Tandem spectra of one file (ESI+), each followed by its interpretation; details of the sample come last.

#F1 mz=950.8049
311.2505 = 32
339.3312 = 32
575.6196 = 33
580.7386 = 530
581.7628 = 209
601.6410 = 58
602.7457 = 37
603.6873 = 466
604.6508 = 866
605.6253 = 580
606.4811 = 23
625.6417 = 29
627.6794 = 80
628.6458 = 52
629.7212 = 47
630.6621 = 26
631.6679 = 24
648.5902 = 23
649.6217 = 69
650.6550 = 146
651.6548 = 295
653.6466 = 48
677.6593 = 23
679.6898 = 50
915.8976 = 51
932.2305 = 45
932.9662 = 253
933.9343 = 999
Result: Tentative composition C61H106NO6+. What was isolated is the M+2 isotope of that ion. It comes off at 4197 s.

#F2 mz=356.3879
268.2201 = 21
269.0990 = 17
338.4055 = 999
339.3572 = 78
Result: Tentative composition C23H50NO+. It comes off at 4229 s.

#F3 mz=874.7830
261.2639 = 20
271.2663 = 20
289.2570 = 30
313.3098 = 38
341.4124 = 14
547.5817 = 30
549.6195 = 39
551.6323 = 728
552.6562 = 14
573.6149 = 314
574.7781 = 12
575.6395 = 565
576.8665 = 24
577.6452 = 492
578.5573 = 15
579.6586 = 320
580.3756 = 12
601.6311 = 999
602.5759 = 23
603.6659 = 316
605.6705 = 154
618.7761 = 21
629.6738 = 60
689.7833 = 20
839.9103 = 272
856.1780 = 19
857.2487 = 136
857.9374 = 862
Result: Tentative composition C55H104NO6+. It comes off at 4237 s.

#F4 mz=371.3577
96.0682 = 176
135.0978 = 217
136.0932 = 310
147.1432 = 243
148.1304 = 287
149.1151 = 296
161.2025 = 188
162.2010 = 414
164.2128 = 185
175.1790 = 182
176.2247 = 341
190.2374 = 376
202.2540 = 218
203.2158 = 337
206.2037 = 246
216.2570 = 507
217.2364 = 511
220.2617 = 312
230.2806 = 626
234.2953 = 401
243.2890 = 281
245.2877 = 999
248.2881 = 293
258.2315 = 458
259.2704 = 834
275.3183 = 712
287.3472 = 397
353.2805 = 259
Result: Tentative composition C27H45+. What was isolated is the M+2 isotope of that ion. It comes off at 4360 s.

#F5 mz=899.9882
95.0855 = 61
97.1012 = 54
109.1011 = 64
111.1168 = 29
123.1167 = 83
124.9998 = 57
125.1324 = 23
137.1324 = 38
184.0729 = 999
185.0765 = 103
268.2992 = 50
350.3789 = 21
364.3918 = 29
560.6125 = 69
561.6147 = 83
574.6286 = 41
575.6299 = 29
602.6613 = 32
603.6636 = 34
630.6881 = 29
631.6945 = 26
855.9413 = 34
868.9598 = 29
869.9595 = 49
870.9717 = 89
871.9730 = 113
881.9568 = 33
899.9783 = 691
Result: Small ions: 123.1167 C9H15+, 109.1011 C8H13+, 97.1012 C7H13+, 95.0855 C7H11+. No confident formula. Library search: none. It comes off at 4520 s.

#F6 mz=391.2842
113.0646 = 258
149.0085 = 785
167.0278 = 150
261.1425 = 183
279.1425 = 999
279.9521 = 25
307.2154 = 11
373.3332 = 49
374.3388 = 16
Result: Tentative composition C24H39O4+. Some main peaks are unassigned, so the spectrum may be mixed. It comes off at 4726 s.

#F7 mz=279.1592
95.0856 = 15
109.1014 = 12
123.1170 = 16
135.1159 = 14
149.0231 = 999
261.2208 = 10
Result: Tentatively Dibutyl phthalate, CCCCOC(=O)c1ccccc1C(=O)OCCCC or a related isomer (C16H22O4, [M+H]+). Likely class: Benzene and substituted derivatives. It comes off at 4821 s.
Annotated peaks: m/z 149.0231 C8H5O3+
Structure candidates for C16H22O4 [M+H]+, most likely first: Dibutyl phthalate, CCCCOC(=O)c1ccccc1C(=O)OCCCC: 0.52 | Diisobutyl phthalate, CC(C)COC(=O)c1ccccc1C(=O)OCC(C)C: 0.07 | MEHP, CCCCC(CC)COC(=O)c1ccccc1C(=O)O: 0.05 | none of these: 0.36

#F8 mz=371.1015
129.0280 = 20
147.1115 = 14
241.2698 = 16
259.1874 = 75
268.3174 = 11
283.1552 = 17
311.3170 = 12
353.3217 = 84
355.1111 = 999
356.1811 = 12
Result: Likely siloxane background ion. This scan alone may not settle the call. It comes off at 4862 s.

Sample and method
Organism or sample type: Homo sapiens
MS platform: LTQ Orbitrap Velos
Time: 36 h
Method: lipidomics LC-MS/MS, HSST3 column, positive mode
Material: primary lung fibroblasts
Treatment: icMERS-CoV infection
Data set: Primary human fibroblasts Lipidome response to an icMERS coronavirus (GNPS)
